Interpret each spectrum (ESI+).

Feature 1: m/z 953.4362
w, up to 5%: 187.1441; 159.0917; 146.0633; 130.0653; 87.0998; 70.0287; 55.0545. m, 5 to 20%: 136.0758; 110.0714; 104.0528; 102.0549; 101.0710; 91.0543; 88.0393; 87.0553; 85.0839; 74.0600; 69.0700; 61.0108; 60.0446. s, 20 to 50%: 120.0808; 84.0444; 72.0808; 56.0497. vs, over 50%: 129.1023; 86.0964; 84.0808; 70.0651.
By mass alone: 136.0758 C8H10NO+, 110.0714 C5H8N3+, 102.0549 C4H8NO2+, 101.0710 C4H9N2O+, 91.0543 C7H7+, 88.0393 C3H6NO2+, 87.0553 C3H7N2O+, 86.0964 C5H12N+, 84.0808 C5H10N+, 84.0444 C4H6NO+, 74.0600 C3H8NO+, 72.0808 C4H10N+, 70.0651 C4H8N+, 69.0700 C5H9+, 60.0446 C2H6NO+, 56.0497 C3H6N+. Commonly read as 86.0964 (leucine or isoleucine immonium), 84.0808 (lysine or pipecolate immonium), 84.0444 (glutamate or glutamine fragment), though other structures fit. No confident formula. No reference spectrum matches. It comes off at 339 s.

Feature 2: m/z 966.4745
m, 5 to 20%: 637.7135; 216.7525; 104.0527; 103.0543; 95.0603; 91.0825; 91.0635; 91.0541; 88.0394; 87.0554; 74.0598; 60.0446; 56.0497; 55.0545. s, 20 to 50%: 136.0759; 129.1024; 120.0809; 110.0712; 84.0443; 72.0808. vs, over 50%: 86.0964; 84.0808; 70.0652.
By mass alone: 136.0759 C8H10NO+, 110.0712 C5H8N3+, 103.0543 C8H7+, 95.0603 C5H7N2+, 91.0541 C7H7+, 88.0394 C3H6NO2+, 87.0554 C3H7N2O+, 86.0964 C5H12N+, 84.0808 C5H10N+, 84.0443 C4H6NO+, 74.0598 C3H8NO+, 72.0808 C4H10N+, 70.0652 C4H8N+, 60.0446 C2H6NO+, 56.0497 C3H6N+, 55.0545 C4H7+. Commonly read as 136.0759 (tyrosine immonium), 110.0712 (histidine immonium), 86.0964 (leucine or isoleucine immonium), though other structures fit. No confident formula. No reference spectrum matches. It comes off at 330 s.

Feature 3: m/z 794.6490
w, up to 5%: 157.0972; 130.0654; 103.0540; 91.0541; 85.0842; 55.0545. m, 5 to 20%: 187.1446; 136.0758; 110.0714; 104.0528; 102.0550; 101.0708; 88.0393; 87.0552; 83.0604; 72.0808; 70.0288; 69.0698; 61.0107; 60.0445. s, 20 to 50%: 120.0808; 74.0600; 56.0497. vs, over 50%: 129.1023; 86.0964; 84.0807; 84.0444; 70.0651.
By mass alone: 136.0758 C8H10NO+, 110.0714 C5H8N3+, 102.0550 C4H8NO2+, 101.0708 C4H9N2O+, 88.0393 C3H6NO2+, 87.0552 C3H7N2O+, 86.0964 C5H12N+, 84.0807 C5H10N+, 84.0444 C4H6NO+, 83.0604 C4H7N2+, 74.0600 C3H8NO+, 72.0808 C4H10N+, 70.0651 C4H8N+, 70.0288 C3H4NO+, 69.0698 C5H9+, 60.0445 C2H6NO+, 56.0497 C3H6N+. Commonly read as 110.0714 (histidine immonium), 86.0964 (leucine or isoleucine immonium), 84.0807 (lysine or pipecolate immonium), though other structures fit. No confident formula. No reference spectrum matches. It comes off at 339 s.

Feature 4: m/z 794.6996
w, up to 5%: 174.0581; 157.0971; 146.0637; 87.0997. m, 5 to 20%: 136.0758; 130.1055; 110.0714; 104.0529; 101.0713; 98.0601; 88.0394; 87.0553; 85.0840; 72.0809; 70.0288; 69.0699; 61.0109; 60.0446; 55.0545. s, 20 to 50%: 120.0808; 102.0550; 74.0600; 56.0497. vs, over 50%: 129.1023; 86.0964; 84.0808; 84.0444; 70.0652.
By mass alone: 136.0758 C8H10NO+, 110.0714 C5H8N3+, 102.0550 C4H8NO2+, 101.0713 C4H9N2O+, 98.0601 C5H8NO+, 88.0394 C3H6NO2+, 87.0553 C3H7N2O+, 86.0964 C5H12N+, 84.0808 C5H10N+, 84.0444 C4H6NO+, 74.0600 C3H8NO+, 72.0809 C4H10N+, 70.0652 C4H8N+, 70.0288 C3H4NO+, 69.0699 C5H9+, 60.0446 C2H6NO+, 56.0497 C3H6N+, 55.0545 C4H7+. Commonly read as 86.0964 (leucine or isoleucine immonium), 84.0808 (lysine or pipecolate immonium), 84.0444 (glutamate or glutamine fragment), though other structures fit. No confident formula. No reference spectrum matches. It comes off at 340 s.

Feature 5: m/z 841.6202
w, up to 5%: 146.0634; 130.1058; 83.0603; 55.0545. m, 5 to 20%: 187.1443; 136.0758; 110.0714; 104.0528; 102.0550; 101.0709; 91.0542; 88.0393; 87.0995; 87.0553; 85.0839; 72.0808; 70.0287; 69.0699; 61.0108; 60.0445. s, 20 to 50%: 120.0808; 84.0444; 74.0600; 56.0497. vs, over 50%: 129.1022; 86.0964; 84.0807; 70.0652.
By mass alone: 136.0758 C8H10NO+, 110.0714 C5H8N3+, 102.0550 C4H8NO2+, 101.0709 C4H9N2O+, 91.0542 C7H7+, 88.0393 C3H6NO2+, 87.0553 C3H7N2O+, 86.0964 C5H12N+, 84.0807 C5H10N+, 84.0444 C4H6NO+, 74.0600 C3H8NO+, 72.0808 C4H10N+, 70.0652 C4H8N+, 70.0287 C3H4NO+, 69.0699 C5H9+, 60.0445 C2H6NO+, 56.0497 C3H6N+. Commonly read as 86.0964 (leucine or isoleucine immonium), 84.0807 (lysine or pipecolate immonium), 84.0444 (glutamate or glutamine fragment), though other structures fit. No confident formula. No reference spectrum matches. It comes off at 338 s.

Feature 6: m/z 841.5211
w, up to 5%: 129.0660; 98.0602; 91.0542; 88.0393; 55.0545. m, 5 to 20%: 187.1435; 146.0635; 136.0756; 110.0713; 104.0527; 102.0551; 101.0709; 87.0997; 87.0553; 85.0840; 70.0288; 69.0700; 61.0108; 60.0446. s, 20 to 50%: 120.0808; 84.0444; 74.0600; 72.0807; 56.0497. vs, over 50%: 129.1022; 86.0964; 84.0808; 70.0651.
By mass alone: 136.0756 C8H10NO+, 110.0713 C5H8N3+, 102.0551 C4H8NO2+, 101.0709 C4H9N2O+, 87.0553 C3H7N2O+, 86.0964 C5H12N+, 84.0808 C5H10N+, 84.0444 C4H6NO+, 74.0600 C3H8NO+, 72.0807 C4H10N+, 70.0651 C4H8N+, 70.0288 C3H4NO+, 69.0700 C5H9+, 60.0446 C2H6NO+, 56.0497 C3H6N+. Commonly read as 86.0964 (leucine or isoleucine immonium), 84.0808 (lysine or pipecolate immonium), 84.0444 (glutamate or glutamine fragment), though other structures fit. No confident formula. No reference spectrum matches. It comes off at 341 s.

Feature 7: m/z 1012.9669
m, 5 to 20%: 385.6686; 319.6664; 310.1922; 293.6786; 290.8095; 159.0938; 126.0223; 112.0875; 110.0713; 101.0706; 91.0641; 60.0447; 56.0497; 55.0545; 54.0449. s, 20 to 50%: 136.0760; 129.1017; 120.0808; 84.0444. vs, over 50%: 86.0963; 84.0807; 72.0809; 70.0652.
By mass alone: 136.0760 C8H10NO+, 110.0713 C5H8N3+, 101.0706 C4H9N2O+, 86.0963 C5H12N+, 84.0807 C5H10N+, 84.0444 C4H6NO+, 72.0809 C4H10N+, 70.0652 C4H8N+, 60.0447 C2H6NO+, 56.0497 C3H6N+, 55.0545 C4H7+. Commonly read as 136.0760 (tyrosine immonium), 110.0713 (histidine immonium), 86.0963 (leucine or isoleucine immonium), though other structures fit. No confident formula. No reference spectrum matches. It comes off at 338 s.

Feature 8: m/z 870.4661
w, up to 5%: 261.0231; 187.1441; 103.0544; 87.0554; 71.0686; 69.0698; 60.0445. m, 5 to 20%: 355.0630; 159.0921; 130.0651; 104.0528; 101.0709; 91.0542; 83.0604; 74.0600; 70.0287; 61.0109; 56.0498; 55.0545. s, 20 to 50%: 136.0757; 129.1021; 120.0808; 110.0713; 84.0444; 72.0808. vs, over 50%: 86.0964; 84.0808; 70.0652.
By mass alone: 159.0921 C10H11N2+, 136.0757 C8H10NO+, 130.0651 C9H8N+, 110.0713 C5H8N3+, 101.0709 C4H9N2O+, 91.0542 C7H7+, 86.0964 C5H12N+, 84.0808 C5H10N+, 84.0444 C4H6NO+, 83.0604 C4H7N2+, 74.0600 C3H8NO+, 72.0808 C4H10N+, 70.0652 C4H8N+, 70.0287 C3H4NO+, 56.0498 C3H6N+, 55.0545 C4H7+. Commonly read as 136.0757 (tyrosine immonium), 110.0713 (histidine immonium), 86.0964 (leucine or isoleucine immonium), though other structures fit. No confident formula. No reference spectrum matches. It comes off at 339 s.

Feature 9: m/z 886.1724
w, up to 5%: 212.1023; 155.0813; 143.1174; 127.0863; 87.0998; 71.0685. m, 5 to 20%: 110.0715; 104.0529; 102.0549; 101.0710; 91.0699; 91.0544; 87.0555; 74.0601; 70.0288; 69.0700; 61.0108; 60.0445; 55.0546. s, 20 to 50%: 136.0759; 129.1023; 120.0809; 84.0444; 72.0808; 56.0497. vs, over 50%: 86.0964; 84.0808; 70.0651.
By mass alone: 136.0759 C8H10NO+, 110.0715 C5H8N3+, 102.0549 C4H8NO2+, 101.0710 C4H9N2O+, 91.0544 C7H7+, 87.0555 C3H7N2O+, 86.0964 C5H12N+, 84.0808 C5H10N+, 84.0444 C4H6NO+, 74.0601 C3H8NO+, 72.0808 C4H10N+, 70.0651 C4H8N+, 70.0288 C3H4NO+, 69.0700 C5H9+, 60.0445 C2H6NO+, 56.0497 C3H6N+, 55.0546 C4H7+. Commonly read as 136.0759 (tyrosine immonium), 110.0715 (histidine immonium), 86.0964 (leucine or isoleucine immonium), though other structures fit. No confident formula. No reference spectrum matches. It comes off at 331 s.

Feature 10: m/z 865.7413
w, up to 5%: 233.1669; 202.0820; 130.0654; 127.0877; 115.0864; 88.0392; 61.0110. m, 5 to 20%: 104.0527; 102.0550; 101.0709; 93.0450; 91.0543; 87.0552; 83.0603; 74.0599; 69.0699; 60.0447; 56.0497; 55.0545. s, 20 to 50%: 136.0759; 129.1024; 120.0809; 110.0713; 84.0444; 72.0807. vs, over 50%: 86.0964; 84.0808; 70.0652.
By mass alone: 136.0759 C8H10NO+, 110.0713 C5H8N3+, 102.0550 C4H8NO2+, 101.0709 C4H9N2O+, 93.0450 C5H5N2+, 91.0543 C7H7+, 87.0552 C3H7N2O+, 86.0964 C5H12N+, 84.0808 C5H10N+, 84.0444 C4H6NO+, 83.0603 C4H7N2+, 74.0599 C3H8NO+, 72.0807 C4H10N+, 70.0652 C4H8N+, 69.0699 C5H9+, 60.0447 C2H6NO+, 56.0497 C3H6N+, 55.0545 C4H7+. Commonly read as 136.0759 (tyrosine immonium), 110.0713 (histidine immonium), 86.0964 (leucine or isoleucine immonium), though other structures fit. No confident formula. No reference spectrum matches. It comes off at 332 s.

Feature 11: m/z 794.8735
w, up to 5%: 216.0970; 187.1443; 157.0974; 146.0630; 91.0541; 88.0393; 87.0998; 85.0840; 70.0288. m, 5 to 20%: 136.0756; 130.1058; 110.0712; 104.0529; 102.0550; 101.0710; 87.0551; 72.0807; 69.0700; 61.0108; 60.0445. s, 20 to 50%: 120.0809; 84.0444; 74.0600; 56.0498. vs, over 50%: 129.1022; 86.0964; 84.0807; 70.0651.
By mass alone: 136.0756 C8H10NO+, 110.0712 C5H8N3+, 102.0550 C4H8NO2+, 101.0710 C4H9N2O+, 87.0551 C3H7N2O+, 86.0964 C5H12N+, 84.0807 C5H10N+, 84.0444 C4H6NO+, 74.0600 C3H8NO+, 72.0807 C4H10N+, 70.0651 C4H8N+, 69.0700 C5H9+, 60.0445 C2H6NO+, 56.0498 C3H6N+. Commonly read as 86.0964 (leucine or isoleucine immonium), 84.0807 (lysine or pipecolate immonium), 84.0444 (glutamate or glutamine fragment), though other structures fit. No confident formula. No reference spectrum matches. It comes off at 341 s.

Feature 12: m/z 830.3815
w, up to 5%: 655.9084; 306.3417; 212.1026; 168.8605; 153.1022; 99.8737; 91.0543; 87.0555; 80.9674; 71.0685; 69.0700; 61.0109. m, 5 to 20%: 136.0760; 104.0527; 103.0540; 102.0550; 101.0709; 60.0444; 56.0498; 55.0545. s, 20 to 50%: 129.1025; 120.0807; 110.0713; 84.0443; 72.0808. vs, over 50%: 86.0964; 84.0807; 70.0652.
By mass alone: 136.0760 C8H10NO+, 110.0713 C5H8N3+, 103.0540 C8H7+, 102.0550 C4H8NO2+, 101.0709 C4H9N2O+, 86.0964 C5H12N+, 84.0807 C5H10N+, 84.0443 C4H6NO+, 72.0808 C4H10N+, 70.0652 C4H8N+, 60.0444 C2H6NO+, 56.0498 C3H6N+, 55.0545 C4H7+. Commonly read as 136.0760 (tyrosine immonium), 110.0713 (histidine immonium), 86.0964 (leucine or isoleucine immonium), though other structures fit. No confident formula. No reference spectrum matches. It comes off at 330 s.

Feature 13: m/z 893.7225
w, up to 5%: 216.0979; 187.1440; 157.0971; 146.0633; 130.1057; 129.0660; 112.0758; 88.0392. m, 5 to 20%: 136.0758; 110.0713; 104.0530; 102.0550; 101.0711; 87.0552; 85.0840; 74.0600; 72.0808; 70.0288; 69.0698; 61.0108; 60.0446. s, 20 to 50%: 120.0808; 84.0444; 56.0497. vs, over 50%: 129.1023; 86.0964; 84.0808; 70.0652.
By mass alone: 136.0758 C8H10NO+, 110.0713 C5H8N3+, 102.0550 C4H8NO2+, 101.0711 C4H9N2O+, 87.0552 C3H7N2O+, 86.0964 C5H12N+, 84.0808 C5H10N+, 84.0444 C4H6NO+, 74.0600 C3H8NO+, 72.0808 C4H10N+, 70.0652 C4H8N+, 70.0288 C3H4NO+, 69.0698 C5H9+, 60.0446 C2H6NO+, 56.0497 C3H6N+. Commonly read as 86.0964 (leucine or isoleucine immonium), 84.0808 (lysine or pipecolate immonium), 84.0444 (glutamate or glutamine fragment), though other structures fit. No confident formula. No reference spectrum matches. It comes off at 342 s.

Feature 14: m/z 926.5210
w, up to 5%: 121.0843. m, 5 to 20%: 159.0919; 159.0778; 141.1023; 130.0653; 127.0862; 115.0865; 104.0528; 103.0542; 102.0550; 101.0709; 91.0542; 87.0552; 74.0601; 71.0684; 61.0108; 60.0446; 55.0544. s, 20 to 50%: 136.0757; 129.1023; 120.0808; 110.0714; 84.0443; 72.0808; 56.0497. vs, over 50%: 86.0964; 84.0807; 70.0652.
By mass alone: 159.0919 C10H11N2+, 141.1023 C7H13N2O+, 136.0757 C8H10NO+, 130.0653 C9H8N+, 115.0865 C5H11N2O+, 110.0714 C5H8N3+, 103.0542 C8H7+, 102.0550 C4H8NO2+, 101.0709 C4H9N2O+, 91.0542 C7H7+, 87.0552 C3H7N2O+, 86.0964 C5H12N+, 84.0807 C5H10N+, 84.0443 C4H6NO+, 74.0601 C3H8NO+, 72.0808 C4H10N+, 70.0652 C4H8N+, 60.0446 C2H6NO+, 56.0497 C3H6N+, 55.0544 C4H7+. Commonly read as 136.0757 (tyrosine immonium), 110.0714 (histidine immonium), 86.0964 (leucine or isoleucine immonium), though other structures fit. No confident formula. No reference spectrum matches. It comes off at 339 s.

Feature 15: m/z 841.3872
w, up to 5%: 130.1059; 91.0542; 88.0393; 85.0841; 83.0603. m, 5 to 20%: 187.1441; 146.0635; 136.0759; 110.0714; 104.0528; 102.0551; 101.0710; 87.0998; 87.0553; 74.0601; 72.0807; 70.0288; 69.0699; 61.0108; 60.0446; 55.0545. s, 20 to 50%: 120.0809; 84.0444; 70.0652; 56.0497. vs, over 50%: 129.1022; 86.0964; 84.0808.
By mass alone: 136.0759 C8H10NO+, 110.0714 C5H8N3+, 102.0551 C4H8NO2+, 101.0710 C4H9N2O+, 87.0553 C3H7N2O+, 86.0964 C5H12N+, 84.0808 C5H10N+, 84.0444 C4H6NO+, 74.0601 C3H8NO+, 72.0807 C4H10N+, 70.0652 C4H8N+, 70.0288 C3H4NO+, 69.0699 C5H9+, 60.0446 C2H6NO+, 56.0497 C3H6N+, 55.0545 C4H7+. Commonly read as 86.0964 (leucine or isoleucine immonium), 84.0808 (lysine or pipecolate immonium), 84.0444 (glutamate or glutamine fragment), though other structures fit. No confident formula. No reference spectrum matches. It comes off at 341 s.

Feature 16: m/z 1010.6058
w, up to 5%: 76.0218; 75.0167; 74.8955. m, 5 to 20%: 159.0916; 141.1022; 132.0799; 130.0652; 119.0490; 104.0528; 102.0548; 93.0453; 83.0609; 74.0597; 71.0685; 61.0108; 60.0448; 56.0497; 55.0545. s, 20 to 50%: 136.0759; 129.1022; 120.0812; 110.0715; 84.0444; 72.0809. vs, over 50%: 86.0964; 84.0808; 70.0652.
By mass alone: 159.0916 C10H11N2+, 141.1022 C7H13N2O+, 136.0759 C8H10NO+, 130.0652 C9H8N+, 110.0715 C5H8N3+, 102.0548 C4H8NO2+, 93.0453 C5H5N2+, 86.0964 C5H12N+, 84.0808 C5H10N+, 84.0444 C4H6NO+, 83.0609 C4H7N2+, 74.0597 C3H8NO+, 72.0809 C4H10N+, 70.0652 C4H8N+, 60.0448 C2H6NO+, 56.0497 C3H6N+, 55.0545 C4H7+. Commonly read as 159.0916 (tryptophan immonium), 136.0759 (tyrosine immonium), 110.0715 (histidine immonium), though other structures fit. No confident formula. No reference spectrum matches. It comes off at 340 s.

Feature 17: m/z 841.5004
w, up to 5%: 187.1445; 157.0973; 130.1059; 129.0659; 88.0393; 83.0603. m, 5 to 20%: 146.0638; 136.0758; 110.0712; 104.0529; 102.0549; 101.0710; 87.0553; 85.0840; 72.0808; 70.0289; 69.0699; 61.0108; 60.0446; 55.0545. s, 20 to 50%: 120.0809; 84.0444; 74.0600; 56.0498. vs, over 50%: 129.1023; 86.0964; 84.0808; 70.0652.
By mass alone: 136.0758 C8H10NO+, 110.0712 C5H8N3+, 102.0549 C4H8NO2+, 101.0710 C4H9N2O+, 87.0553 C3H7N2O+, 86.0964 C5H12N+, 84.0808 C5H10N+, 84.0444 C4H6NO+, 74.0600 C3H8NO+, 72.0808 C4H10N+, 70.0652 C4H8N+, 70.0289 C3H4NO+, 69.0699 C5H9+, 60.0446 C2H6NO+, 56.0498 C3H6N+, 55.0545 C4H7+. Commonly read as 86.0964 (leucine or isoleucine immonium), 84.0808 (lysine or pipecolate immonium), 84.0444 (glutamate or glutamine fragment), though other structures fit. No confident formula. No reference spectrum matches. It comes off at 333 s.

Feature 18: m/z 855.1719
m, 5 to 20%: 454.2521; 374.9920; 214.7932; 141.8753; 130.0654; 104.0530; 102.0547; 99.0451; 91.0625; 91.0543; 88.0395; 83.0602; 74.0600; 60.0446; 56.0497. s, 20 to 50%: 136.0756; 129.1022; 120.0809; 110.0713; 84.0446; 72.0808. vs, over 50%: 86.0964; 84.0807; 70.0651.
By mass alone: 136.0756 C8H10NO+, 130.0654 C9H8N+, 110.0713 C5H8N3+, 102.0547 C4H8NO2+, 91.0543 C7H7+, 88.0395 C3H6NO2+, 86.0964 C5H12N+, 84.0807 C5H10N+, 84.0446 C4H6NO+, 83.0602 C4H7N2+, 74.0600 C3H8NO+, 72.0808 C4H10N+, 70.0651 C4H8N+, 60.0446 C2H6NO+, 56.0497 C3H6N+. Commonly read as 136.0756 (tyrosine immonium), 110.0713 (histidine immonium), 86.0964 (leucine or isoleucine immonium), though other structures fit. No confident formula. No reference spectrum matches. It comes off at 337 s.

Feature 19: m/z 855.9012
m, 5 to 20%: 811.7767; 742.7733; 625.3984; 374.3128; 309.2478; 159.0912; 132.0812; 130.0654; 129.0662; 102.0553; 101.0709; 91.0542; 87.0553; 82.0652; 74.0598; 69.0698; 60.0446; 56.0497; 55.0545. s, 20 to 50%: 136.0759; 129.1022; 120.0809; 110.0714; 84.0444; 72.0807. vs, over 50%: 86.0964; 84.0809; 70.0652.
By mass alone: 159.0912 C10H11N2+, 136.0759 C8H10NO+, 132.0812 C9H10N+, 130.0654 C9H8N+, 129.0662 C5H9N2O2+, 110.0714 C5H8N3+, 102.0553 C4H8NO2+, 101.0709 C4H9N2O+, 91.0542 C7H7+, 87.0553 C3H7N2O+, 86.0964 C5H12N+, 84.0809 C5H10N+, 84.0444 C4H6NO+, 82.0652 C5H8N+, 74.0598 C3H8NO+, 72.0807 C4H10N+, 70.0652 C4H8N+, 69.0698 C5H9+, 60.0446 C2H6NO+, 56.0497 C3H6N+, 55.0545 C4H7+. Commonly read as 136.0759 (tyrosine immonium), 110.0714 (histidine immonium), 86.0964 (leucine or isoleucine immonium), though other structures fit. No confident formula. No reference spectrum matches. It comes off at 330 s.

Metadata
Organism or sample type: Mus musculus
MS platform: Q Exactive
Run details: extract: 70% methanol; material: liver
Study: BAAT knockout mouse metabolome
